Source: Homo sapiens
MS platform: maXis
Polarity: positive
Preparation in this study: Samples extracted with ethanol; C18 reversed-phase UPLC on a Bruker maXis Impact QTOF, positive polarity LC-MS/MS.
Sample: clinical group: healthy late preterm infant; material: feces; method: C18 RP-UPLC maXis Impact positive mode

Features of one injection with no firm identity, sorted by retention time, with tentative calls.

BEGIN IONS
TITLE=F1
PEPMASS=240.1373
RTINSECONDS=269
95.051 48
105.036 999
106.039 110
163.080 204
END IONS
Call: Ranked ion formulas (unconfirmed): C8H22N3O3S+ (score 0.39, explains 91%).

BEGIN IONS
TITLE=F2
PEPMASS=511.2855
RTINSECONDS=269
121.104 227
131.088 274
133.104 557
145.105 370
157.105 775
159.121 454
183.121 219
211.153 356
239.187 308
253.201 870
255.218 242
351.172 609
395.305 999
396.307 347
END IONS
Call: Ranked ion formulas (unconfirmed): C26H43N2O6S+ (score 0.10, explains 92%).

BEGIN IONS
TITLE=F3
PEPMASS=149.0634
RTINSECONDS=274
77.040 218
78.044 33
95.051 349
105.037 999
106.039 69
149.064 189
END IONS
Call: Ranked ion formulas (unconfirmed): C6H13O2S+ (score 0.69, explains 77%). Under C6H13O2S+: main product ions: 105.037 C4H9OS+, 95.051 C6H7O+, 77.040 C6H5+.

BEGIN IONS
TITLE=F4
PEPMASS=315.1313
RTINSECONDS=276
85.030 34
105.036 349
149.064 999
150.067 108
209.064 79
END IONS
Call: Tentative composition C17H19N2O4+. This scan alone may not settle the call. Much of the strong signal is not assigned to this ion.

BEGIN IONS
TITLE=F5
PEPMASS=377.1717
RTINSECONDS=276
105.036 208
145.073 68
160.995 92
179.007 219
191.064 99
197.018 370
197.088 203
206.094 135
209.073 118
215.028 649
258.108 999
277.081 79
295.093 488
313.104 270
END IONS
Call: Tentative composition C19H30KO5+. Another ion of the same compound would help confirm this. Much of the strong signal is not assigned to this ion.

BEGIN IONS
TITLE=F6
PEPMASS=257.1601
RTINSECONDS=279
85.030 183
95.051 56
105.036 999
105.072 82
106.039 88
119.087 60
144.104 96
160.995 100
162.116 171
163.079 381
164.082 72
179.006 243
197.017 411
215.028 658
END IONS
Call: Low-mass fragments fit 144.104 C7H14NO2+, 85.030 C4H5O2+.

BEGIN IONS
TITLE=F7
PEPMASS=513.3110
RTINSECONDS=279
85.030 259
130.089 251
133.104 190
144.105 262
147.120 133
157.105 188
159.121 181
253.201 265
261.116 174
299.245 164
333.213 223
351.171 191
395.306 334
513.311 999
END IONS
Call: Low-mass fragments fit 85.030 C4H5O2+.

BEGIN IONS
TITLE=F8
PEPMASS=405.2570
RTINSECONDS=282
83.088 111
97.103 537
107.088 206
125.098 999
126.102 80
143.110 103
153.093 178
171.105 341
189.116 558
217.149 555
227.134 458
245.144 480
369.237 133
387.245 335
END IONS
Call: Precursor loses H2O to 387.245, 2 H2O to 369.237. Low-mass fragments fit 125.098 C8H13O+, 107.088 C8H11+, 97.103 C7H13+.

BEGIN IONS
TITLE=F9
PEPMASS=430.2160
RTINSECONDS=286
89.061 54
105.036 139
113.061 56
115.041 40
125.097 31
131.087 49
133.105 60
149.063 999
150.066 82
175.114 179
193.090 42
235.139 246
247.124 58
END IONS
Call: Low-mass fragments fit 89.061 C4H9O2+. Ranked ion formulas (unconfirmed): C23H32N3O3S+ (score 0.25, explains 100%).

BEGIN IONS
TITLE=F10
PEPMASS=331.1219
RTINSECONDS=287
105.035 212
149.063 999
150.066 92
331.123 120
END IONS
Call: Tentative composition C18H19O6+. This scan alone may not settle the call. Much of the strong signal is not assigned to this ion.

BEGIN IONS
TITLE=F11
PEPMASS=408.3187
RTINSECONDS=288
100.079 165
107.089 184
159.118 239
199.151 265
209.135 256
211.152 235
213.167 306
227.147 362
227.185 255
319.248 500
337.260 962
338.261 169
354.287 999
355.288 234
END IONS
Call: Precursor loses 3 H2O to 354.287.

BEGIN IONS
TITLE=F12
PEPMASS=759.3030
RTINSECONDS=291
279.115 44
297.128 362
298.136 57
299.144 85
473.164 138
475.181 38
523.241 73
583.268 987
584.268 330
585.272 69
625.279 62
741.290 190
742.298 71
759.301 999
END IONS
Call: Precursor loses H2O to 741.290, C6H8O6 to 583.268. Ranked ion formulas (unconfirmed): C42H47O13+ (score 0.60, explains 97%); C30H51N2O20+ (score 0.13, explains 100%). Top candidate: [M+H]+ of C42H46O13. Under C42H47O13+: assigned ions: 741.290 C42H45O12+, 625.279 C38H41O8+, 583.268 C36H39O7+, 299.144 C22H19O+, 297.128 C22H17O+, 279.115 C22H15+.

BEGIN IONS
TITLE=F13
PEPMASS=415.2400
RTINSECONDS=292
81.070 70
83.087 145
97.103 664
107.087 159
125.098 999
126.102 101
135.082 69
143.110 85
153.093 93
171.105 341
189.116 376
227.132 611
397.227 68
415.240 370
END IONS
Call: Low-mass fragments fit 125.098 C8H13O+, 107.087 C8H11+, 97.103 C7H13+, 83.087 C6H11+. Ranked ion formulas (unconfirmed): C15H35N4O9+ (score 0.08, explains 85%).

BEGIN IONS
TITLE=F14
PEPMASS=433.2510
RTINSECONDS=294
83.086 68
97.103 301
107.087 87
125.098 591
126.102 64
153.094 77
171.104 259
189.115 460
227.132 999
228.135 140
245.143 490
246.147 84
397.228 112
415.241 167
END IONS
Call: Precursor loses H2O to 415.241, 2 H2O to 397.228. Low-mass fragments fit 125.098 C8H13O+, 107.087 C8H11+, 97.103 C7H13+, 83.086 C6H11+.

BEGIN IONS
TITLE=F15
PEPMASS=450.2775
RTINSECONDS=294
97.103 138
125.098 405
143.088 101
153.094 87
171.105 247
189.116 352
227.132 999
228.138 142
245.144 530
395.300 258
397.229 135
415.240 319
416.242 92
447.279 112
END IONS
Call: Precursor loses H2O + NH3 to 415.240. Low-mass fragments fit 97.103 C7H13+.

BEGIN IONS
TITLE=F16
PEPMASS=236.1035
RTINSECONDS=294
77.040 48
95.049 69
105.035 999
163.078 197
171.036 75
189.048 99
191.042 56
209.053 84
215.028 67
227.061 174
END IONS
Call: Ranked ion formulas (unconfirmed): C11H14N3O3+ (score 0.14, explains 40%).

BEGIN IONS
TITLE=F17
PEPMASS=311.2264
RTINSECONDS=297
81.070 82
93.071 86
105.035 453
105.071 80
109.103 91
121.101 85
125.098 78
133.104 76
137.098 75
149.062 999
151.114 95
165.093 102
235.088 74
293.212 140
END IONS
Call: Tentative composition C18H31O4+. Much of the strong signal is not assigned to this ion.

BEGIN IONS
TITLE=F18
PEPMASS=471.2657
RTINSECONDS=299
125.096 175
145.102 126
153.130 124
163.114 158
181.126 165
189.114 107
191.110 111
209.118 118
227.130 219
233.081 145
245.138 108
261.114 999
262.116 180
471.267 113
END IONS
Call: Unassigned.

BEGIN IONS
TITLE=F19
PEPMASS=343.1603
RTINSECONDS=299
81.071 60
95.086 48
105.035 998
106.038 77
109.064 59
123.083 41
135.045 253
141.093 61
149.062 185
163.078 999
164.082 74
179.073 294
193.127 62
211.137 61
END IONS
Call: Tentative composition C20H24ClN2O+. This scan alone may not settle the call. Confidence 0.66.
Peak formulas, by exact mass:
- 81.071 = C6H9+
- 95.086 = C7H11+
- 105.035 = C7H5O+
- 109.064 = C7H9O+

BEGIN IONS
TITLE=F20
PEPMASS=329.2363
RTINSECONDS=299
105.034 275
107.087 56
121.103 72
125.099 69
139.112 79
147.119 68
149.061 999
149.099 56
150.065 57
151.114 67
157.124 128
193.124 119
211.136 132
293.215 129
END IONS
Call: Tentatively the lipid FA 18:2;O3 (C18H32O5, [M+H]+). Confidence 0.58.
Peak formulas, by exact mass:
- 105.034 = C7H5O+
- 107.087 = C8H11+
- 121.103 = C9H13+
- 139.112 = C9H15O+ (loss of C9H18O4)
- 147.119 = C11H15+ (loss of C7H18O5)
- 149.061 = C9H9O2+ (loss of C9H24O3)
- 151.114 = C10H15O+ (loss of C8H18O4)
- 157.124 = C9H17O2+ (loss of C9H16O3)
- 293.215 = C18H29O3+ (loss of 2 H2O)

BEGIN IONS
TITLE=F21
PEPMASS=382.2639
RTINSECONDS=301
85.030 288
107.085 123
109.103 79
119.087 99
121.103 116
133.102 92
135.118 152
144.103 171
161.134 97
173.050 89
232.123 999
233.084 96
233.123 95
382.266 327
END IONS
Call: Ion formula C21H36NO5+; adduct and structure open. This scan alone may not settle the call.

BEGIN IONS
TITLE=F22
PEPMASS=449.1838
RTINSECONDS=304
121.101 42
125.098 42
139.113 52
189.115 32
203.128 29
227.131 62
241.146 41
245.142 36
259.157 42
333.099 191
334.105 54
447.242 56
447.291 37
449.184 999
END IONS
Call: Tentative composition C21H30NaO9+. This scan alone may not settle the call. Confidence 0.73.
Peak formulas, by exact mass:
- 125.098 = C8H13O+
- 139.113 = C9H15O+
- 203.128 = C10H19O4+
- 241.146 = C13H21O4+
- 259.157 = C13H23O5+ (loss of C8H7NaO4)
- 333.099 = C15H18NaO7+ (loss of C6H12O2)

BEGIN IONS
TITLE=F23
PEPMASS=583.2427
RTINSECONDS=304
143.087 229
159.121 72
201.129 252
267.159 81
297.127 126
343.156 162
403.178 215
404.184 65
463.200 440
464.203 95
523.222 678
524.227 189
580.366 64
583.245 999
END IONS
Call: Tentative composition C28H39O13+. This scan alone may not settle the call. Confidence 0.76.
Peak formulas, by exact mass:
- 143.087 = C11H11+
- 201.129 = C14H17O+
- 267.159 = C15H23O4+
- 297.127 = C22H17O+
- 343.156 = C20H23O5+
- 403.178 = C22H27O7+ (loss of C6H12O6)
- 463.200 = C24H31O9+ (loss of C4H8O4)
- 523.222 = C26H35O11+ (loss of C2H4O2)
- 583.245 = precursor

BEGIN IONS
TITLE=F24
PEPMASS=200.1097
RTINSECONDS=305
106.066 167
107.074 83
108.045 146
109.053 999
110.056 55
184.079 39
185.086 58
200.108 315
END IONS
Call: C13H14NO+; most likely C13H13NO as [M+H]+. No structure assigned. This scan alone may not settle the call. Confidence 0.78.
Peak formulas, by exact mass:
- 106.066 = C7H8N+ (loss of C6H6O)
- 108.045 = C6H6NO+ (loss of C7H8)
- 200.108 = precursor

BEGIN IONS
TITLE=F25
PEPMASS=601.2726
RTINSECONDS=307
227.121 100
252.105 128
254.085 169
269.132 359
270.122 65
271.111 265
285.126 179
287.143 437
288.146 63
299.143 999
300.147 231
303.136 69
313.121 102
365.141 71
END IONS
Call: Tentative composition C33H37N4O7+. Class: Tetrapyrroles and derivatives. Confidence 0.77.
Ranked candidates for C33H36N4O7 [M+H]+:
- C=CC1=C(C)C(=Cc2[nH]c(Cc3[nH]c(C=C4NC(=O)C(C)=C4C=C)c(C)c3CCC(=O)O)c(CCC(=O)O)c2C)[NH+]([O-])C1=O 10%
- C=CC1=C(C)C(=Cc2[nH]c(Cc3[nH]c(C=C4NC(=O)C(C)=C4C4CO4)c(C)c3CCC(=O)O)c(CCC(=O)O)c2C)NC1=O (in silico) 7%
- C=CC1=C(C)C(=O)NC1=Cc1[nH]c(Cc2[nH]c(C=C3NC(=O)C(C4CO4)=C3C)c(C)c2CCC(=O)O)c(CCC(=O)O)c1C (in silico) 3%
- none of these 80%
Peak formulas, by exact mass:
- 252.105 = C16H14NO2+
- 270.122 = C15H16N3O2+
- 287.143 = C21H19O+

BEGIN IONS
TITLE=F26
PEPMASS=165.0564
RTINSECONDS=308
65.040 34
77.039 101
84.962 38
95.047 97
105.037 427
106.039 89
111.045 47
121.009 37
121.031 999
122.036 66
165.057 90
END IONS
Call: Ion formula C9H9O3+; adduct and structure open. This scan alone may not settle the call. Much of the strong signal is not assigned to this ion.

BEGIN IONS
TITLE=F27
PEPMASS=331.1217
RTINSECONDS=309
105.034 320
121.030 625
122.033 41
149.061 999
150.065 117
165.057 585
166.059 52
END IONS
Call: C18H19O6+; most likely C18H18O6 as [M+H]+. No structure assigned. Class: Benzene and substituted derivatives. This scan alone may not settle the call. Confidence 0.85.
Ranked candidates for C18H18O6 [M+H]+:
- O=C(OCCOCCOC(=O)c1ccc(O)cc1)c1ccccc1 (in silico) 14%
- O=C(OCCOCCOC(=O)c1ccccc1O)c1ccccc1 (in silico) 5%
- none of these 81%
Peak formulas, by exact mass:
- 105.034 = C7H5O+
- 121.030 = C7H5O2+
- 149.061 = C9H9O2+ (loss of C9H10O4)
- 165.057 = C9H9O3+ (loss of C9H10O3)

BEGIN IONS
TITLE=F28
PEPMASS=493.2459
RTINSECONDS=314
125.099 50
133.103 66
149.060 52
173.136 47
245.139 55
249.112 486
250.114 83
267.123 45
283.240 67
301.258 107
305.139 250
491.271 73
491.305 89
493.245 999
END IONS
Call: C24H38NaO9+; most likely C24H38O9 as [M+Na]+. No structure assigned. This scan alone may not settle the call. Confidence 0.77.
Peak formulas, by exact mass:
- 133.103 = C10H13+
- 149.060 = C9H9O2+
- 493.245 = precursor

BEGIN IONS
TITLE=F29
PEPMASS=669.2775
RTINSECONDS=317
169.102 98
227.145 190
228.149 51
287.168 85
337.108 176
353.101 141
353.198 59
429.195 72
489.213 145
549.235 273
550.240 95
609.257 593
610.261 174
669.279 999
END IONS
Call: Tentative composition C30H46NaO15+. This scan alone may not settle the call. Confidence 0.69.
Peak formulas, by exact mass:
- 169.102 = C13H13+
- 227.145 = C16H19O+
- 429.195 = C17H33O12+
- 489.213 = C24H34NaO9+ (loss of C6H12O6)
- 669.279 = precursor
